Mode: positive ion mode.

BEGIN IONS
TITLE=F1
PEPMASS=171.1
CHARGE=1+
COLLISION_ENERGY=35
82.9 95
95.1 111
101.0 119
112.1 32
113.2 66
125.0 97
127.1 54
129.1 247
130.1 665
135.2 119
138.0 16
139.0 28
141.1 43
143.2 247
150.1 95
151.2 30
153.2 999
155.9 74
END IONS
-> Tentative composition C9H19N2O+. A better scan would help confirm this. RT 33.4 min.

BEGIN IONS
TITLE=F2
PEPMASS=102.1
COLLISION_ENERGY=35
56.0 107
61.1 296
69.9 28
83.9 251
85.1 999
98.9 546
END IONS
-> Tentative composition C5H12NO+. RT 33.8 min.

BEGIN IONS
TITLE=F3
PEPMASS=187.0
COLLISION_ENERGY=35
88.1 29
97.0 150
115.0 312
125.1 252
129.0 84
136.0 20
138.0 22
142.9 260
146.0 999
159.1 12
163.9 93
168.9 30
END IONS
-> Likely inorganic or metal-containing ion. A better scan would help confirm this. RT 33.5 min.

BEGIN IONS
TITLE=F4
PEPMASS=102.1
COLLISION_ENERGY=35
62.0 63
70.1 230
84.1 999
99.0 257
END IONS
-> Tentative composition C5H12NO+. RT 33.3 min.

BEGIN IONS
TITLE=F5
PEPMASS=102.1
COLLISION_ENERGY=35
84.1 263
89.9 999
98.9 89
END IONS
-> Tentative composition C5H12NO+. A better scan would help confirm this. RT 33.9 min.

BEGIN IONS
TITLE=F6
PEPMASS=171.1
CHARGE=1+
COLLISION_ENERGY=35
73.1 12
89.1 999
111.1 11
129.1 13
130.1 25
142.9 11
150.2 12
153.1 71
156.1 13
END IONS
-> Tentative composition C9H19N2O+. A better scan would help confirm this. RT 33.3 min.

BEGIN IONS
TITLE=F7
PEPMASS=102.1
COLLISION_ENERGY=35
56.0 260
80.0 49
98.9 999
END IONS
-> Tentative composition C5H12NO+. A better scan would help confirm this. RT 33.7 min.

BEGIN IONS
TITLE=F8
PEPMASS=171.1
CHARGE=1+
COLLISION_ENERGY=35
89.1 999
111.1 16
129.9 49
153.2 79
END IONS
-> Tentative composition C9H19N2O+. A better scan would help confirm this. RT 33.4 min.

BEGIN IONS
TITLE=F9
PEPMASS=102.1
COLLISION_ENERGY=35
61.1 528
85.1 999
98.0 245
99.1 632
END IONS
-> Tentative composition C5H12NO+. RT 33.5 min.

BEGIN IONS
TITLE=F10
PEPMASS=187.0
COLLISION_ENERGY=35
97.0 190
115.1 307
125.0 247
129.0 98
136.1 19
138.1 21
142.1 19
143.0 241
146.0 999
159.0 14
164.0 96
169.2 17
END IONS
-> Likely inorganic or metal-containing ion. A better scan would help confirm this. RT 33.4 min.

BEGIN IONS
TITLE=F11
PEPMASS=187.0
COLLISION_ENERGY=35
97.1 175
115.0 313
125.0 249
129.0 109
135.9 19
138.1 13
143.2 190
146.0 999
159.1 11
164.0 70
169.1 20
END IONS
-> Likely inorganic or metal-containing ion. A better scan would help confirm this. RT 33.3 min.

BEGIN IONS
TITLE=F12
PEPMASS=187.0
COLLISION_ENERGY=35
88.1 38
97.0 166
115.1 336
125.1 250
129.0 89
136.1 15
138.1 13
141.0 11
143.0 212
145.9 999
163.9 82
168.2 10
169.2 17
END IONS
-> Likely inorganic or metal-containing ion. A better scan would help confirm this. RT 33.5 min.

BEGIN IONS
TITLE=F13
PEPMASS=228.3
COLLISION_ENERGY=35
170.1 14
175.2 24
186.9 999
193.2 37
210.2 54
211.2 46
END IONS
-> Tentative composition C15H34N+. RT 33.9 min.

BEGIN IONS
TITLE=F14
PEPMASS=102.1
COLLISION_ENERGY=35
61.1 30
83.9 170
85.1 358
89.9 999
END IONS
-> Tentative composition C5H12NO+. A better scan would help confirm this. RT 33.3 min.

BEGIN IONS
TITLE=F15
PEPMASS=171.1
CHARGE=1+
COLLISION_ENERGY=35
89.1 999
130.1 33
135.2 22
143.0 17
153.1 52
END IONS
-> Tentative composition C9H19N2O+. A better scan would help confirm this. RT 33.4 min.

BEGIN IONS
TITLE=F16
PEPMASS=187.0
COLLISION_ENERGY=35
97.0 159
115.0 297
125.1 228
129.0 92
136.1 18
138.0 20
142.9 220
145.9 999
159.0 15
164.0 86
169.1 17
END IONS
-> Likely inorganic or metal-containing ion. A better scan would help confirm this. RT 33.3 min.

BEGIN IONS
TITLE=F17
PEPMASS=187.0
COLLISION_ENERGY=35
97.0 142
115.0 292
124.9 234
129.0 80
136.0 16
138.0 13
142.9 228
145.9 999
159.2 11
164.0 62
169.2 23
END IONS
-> Likely inorganic or metal-containing ion. RT 33.9 min.

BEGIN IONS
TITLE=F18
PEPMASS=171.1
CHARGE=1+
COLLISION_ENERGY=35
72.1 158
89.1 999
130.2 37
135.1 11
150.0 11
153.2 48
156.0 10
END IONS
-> Tentative composition C9H19N2O+. A better scan would help confirm this. RT 33.5 min.

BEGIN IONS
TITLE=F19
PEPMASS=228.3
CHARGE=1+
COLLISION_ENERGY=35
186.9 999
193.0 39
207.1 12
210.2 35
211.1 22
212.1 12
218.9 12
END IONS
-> Tentative composition C15H34N+. RT 33.8 min.

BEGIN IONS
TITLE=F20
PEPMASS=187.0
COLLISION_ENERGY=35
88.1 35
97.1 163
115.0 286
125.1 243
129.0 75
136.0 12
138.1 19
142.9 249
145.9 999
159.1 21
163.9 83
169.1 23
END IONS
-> Likely inorganic or metal-containing ion. A better scan would help confirm this. RT 33.4 min.

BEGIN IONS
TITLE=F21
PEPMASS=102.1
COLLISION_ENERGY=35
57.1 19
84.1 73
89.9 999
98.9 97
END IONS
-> Tentative composition C5H12NO+. A better scan would help confirm this. RT 33.4 min.

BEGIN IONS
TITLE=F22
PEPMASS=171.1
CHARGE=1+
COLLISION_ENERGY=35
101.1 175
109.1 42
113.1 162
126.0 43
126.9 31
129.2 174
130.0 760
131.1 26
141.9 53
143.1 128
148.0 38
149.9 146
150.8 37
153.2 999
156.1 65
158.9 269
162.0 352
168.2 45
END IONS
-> Tentative composition C9H19N2O+. A better scan would help confirm this. RT 33.5 min.

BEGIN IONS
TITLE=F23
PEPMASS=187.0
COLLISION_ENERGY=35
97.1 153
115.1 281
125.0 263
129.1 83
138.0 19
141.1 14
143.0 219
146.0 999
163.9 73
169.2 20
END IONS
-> Likely inorganic or metal-containing ion. A better scan would help confirm this. RT 33.4 min.

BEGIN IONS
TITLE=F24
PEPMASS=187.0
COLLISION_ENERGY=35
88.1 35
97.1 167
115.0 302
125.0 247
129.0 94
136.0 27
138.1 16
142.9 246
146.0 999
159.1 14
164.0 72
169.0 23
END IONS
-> Likely inorganic or metal-containing ion. A better scan would help confirm this. RT 34.0 min.

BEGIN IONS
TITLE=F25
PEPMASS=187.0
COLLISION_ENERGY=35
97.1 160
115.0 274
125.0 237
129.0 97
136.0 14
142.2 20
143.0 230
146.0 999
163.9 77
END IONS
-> Likely inorganic or metal-containing ion. A better scan would help confirm this. RT 34.0 min.

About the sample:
Listed for the study as a whole: Physcomitrium patens, blank sample
Acquired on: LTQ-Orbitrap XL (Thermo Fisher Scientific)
This injection: tissue: gametophore; treatment: 18O treatment; organism: Physcomitrium patens; strain: Gransden
Data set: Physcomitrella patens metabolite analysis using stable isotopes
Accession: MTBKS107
